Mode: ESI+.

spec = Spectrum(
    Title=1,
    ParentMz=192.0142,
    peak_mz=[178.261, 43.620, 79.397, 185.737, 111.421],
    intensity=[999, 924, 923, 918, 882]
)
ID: Best ion formula, uncertain: C4H8KN3NaO2+. This ion alone may not settle the call. Some main peaks are unassigned, so the spectrum may be mixed. RT = 9.1 min Energy setting: 50.

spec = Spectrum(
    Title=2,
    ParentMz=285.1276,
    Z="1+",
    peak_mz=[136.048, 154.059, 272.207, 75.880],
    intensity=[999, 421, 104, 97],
    ann=["C4H7N3NaO+ (C4H11N3O3 lost)", "C4H9N3NaO2+ (C4H9N3O2 lost)", "", ""]
)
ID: Ion C8H18N6NaO4+, likely [2M+Na]+ of C4H9N3O2; structure open. Class: Carboxylic acids and derivatives. This ion alone may not settle the call. RT = 9.1 min Energy setting: 50.

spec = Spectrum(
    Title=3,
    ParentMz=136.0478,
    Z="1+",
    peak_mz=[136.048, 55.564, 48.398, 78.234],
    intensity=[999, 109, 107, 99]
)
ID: Composition C4H7N3NaO+; not identified further. This ion alone may not settle the call. RT = 9.1 min Energy setting: 50.

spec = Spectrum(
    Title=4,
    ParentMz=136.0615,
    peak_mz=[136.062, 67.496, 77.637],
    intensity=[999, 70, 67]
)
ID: Best ion formula, uncertain: C5H6N5+. This scan alone may not settle the call. The spectrum may be mixed. RT = 9.0 min Energy setting: 50.

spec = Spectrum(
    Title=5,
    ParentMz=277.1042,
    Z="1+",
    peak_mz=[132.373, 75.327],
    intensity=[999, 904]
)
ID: Best ion formula, uncertain: C10H22KO6+. This ion alone may not settle the call. Some main peaks are unassigned, so the spectrum may be mixed. RT = 9.1 min Energy setting: 50.

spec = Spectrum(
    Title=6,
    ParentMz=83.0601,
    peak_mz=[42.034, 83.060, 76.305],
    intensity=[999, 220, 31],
    ann=["C2H4N+ (C2H3N lost)", "precursor", ""]
)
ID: Composition C4H7N2+; not identified further. This scan alone may not settle the call. RT = 9.1 min Energy setting: 50.

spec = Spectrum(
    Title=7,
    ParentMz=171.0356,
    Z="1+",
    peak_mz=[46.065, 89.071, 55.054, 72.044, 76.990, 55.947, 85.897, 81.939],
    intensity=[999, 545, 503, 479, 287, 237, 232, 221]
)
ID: Small ions: 72.044 C3H6NO+. The spectrum may be mixed. RT = 9.1 min Energy setting: 50.

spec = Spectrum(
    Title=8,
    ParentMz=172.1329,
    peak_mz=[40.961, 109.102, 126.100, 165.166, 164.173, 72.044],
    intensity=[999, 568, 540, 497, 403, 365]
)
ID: Ion C9H18NO2+, likely [M+H]+ of C9H17NO2; structure open. Some main peaks are unassigned, so the spectrum may be mixed. The spectrum may be mixed. RT = 9.1 min Energy setting: 50.

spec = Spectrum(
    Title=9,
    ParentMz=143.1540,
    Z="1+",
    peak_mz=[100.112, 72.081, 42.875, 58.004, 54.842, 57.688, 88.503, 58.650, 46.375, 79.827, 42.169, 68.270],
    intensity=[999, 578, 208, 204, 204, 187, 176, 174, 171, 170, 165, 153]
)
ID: Composition C8H19N2+; not identified further. Some main peaks are unassigned, so the spectrum may be mixed. RT = 9.1 min Energy setting: 50.

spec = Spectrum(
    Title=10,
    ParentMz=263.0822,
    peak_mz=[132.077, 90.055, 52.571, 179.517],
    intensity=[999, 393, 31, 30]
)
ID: Best ion formula, uncertain: C8H20KN2O3S+. This ion alone may not settle the call. The spectrum may be mixed. RT = 9.1 min Energy setting: 50.

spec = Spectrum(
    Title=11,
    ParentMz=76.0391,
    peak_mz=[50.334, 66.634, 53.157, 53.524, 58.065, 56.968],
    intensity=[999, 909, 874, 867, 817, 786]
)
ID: Best ion formula, uncertain: C2H6NO2+. This scan alone may not settle the call. Some main peaks are unassigned, so the spectrum may be mixed. RT = 9.1 min Energy setting: 50.

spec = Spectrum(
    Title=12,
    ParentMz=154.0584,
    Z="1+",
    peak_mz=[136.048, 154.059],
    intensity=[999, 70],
    ann=["C4H7N3NaO+ (H2O lost)", "precursor"]
)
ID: Ion C4H9N3NaO2+, likely [M+Na]+ of C4H9N3O2; structure open. This scan alone may not settle the call. RT = 9.1 min Energy setting: 50.
Candidates for C4H9N3O2 [M+Na]+, with the chance of each: Creatine, CN(CC(=O)O)C(=N)N, p=0.32; not listed, p=0.68

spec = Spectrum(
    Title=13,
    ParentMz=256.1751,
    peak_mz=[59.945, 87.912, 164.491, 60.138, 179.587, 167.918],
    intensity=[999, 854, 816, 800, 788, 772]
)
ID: Composition C10H26NO6+; not identified further. This ion alone may not settle the call. Some main peaks are unassigned, so the spectrum may be mixed. RT = 9.1 min Energy setting: 50.

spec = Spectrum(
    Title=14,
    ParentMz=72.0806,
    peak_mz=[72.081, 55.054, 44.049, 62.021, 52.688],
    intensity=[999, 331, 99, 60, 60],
    ann=["precursor", "C4H7+ (NH3 lost)", "C2H6N+ (C2H4 lost)", "", ""]
)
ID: Ion C4H10N+, likely [M+H]+ of C4H9N; structure open. RT = 9.0 min Energy setting: 50.
Candidates for C4H9N [M+H]+, with the chance of each: Pyrrolidine, C1CCNC1, p=0.18; not listed, p=0.82

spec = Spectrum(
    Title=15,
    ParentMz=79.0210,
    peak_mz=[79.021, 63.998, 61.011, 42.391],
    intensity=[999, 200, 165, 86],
    ann=["precursor", "", "C2H5S+ (H2O lost)", ""]
)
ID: [M+H]+ of C2H6OS, probably Dimethyl sulfoxide, C[S+](C)[O-]. RT = 9.0 min Energy setting: 50.
Candidates for C2H6OS [M+H]+, with the chance of each: Dimethyl sulfoxide, C[S+](C)[O-], p=0.89; not listed, p=0.11

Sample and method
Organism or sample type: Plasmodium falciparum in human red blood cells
Acquired on: Thermo Orbitrap Exploris 240
Run details: treatment: vehicle (DMSO); material: red blood cells; health: infected; strain: PfD7-GFP; time: 12 h; chromatography: HILIC; Atlantis Premier BEH Z-HILIC (100 x 2.1mm, 1.7um)
Data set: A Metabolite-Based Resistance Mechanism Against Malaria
